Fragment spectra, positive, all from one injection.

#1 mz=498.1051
++++ (above 50% of base peak): 158.9756 [C7H5Cl2+] 160.9724 [C4HO7+] 275.0375 [C16H13Cl2+]. +++ (20-50%): 277.0348. ++ (5-20%): 129.0689 [C10H9+] 130.0723 141.0164 [C6H5O4+] 159.9785 161.9763 206.0641 [C7H12NO6+] 224.0760 [C7H14NO7+] 276.0416. + (below 5%): 162.9706 278.0395.
Result: Best ion formula, uncertain: C23H26Cl2NO7+. RT = 7.5 min

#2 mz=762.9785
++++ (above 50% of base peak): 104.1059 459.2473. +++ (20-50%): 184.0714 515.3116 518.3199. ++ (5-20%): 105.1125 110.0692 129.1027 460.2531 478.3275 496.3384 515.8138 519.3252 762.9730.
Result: Fragments with one fitting formula: 105.1125 C3H13N4+, 104.1059 C5H14NO+. RT = 8.7 min

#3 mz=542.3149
++++ (above 50% of base peak): 184.0701 483.2418 [C23H41NaO7P+ (C3H9N lost)]. +++ (20-50%): 104.1045 484.2436. ++ (5-20%): 146.9792 337.2668 485.2477 542.3146. + (below 5%): 124.9980 176.9895 185.0721 337.1977 473.1895 502.3266.
Result: A weak lead: LPC 18:2, C26H50NO7P, [M+Na]+. This scan alone may not settle the call. RT = 8.5 min

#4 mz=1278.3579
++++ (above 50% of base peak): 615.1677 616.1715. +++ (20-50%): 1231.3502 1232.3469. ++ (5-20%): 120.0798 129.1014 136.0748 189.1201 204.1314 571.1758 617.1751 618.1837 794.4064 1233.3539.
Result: Losses from the precursor: CH2O2 to 1232.3469. RT = 7.4 min

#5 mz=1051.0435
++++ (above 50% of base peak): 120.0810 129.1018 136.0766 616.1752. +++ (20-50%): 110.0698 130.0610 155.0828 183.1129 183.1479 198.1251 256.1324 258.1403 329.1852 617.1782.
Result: No annotation. RT = 7.6 min

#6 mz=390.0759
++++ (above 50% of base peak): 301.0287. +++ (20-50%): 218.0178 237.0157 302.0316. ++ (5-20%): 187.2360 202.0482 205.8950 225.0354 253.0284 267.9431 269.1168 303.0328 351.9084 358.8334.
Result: Candidate ion formulas, none certain: C17H16N3O6S+ 0.15. RT = 7.4 min

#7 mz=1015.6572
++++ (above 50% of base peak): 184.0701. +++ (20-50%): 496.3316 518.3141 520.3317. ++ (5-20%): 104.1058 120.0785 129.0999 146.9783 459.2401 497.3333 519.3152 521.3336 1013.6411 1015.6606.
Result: Best ion formula, uncertain: C48H100N2NaO14P2+. What was isolated is the M+2 isotope of that ion. RT = 8.6 min

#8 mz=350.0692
++++ (above 50% of base peak): 158.9756 [C7H5Cl2+ (C11H13NO2 lost)]. +++ (20-50%): 129.0677 [C10H9+] 160.9718. ++ (5-20%): 128.0629 129.0936 131.9619 [CH4Cl2NO2+] 132.9594 [C5H3Cl2+] 159.9789 161.9780 205.0998 [C16H13+ (C2H5Cl2NO2 lost)] 265.0710 275.0373 [C16H13Cl2+ (C2H5NO2 lost)] 276.0406 277.0881.
Result: Best ion formula, uncertain: C18H18Cl2NO2+. This scan alone may not settle the call. RT = 7.5 min

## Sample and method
Organism: Homo sapiens
MS platform: maXis
Material: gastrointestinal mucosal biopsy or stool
Method: aqueous extract, maXis
Dataset: Human dataset
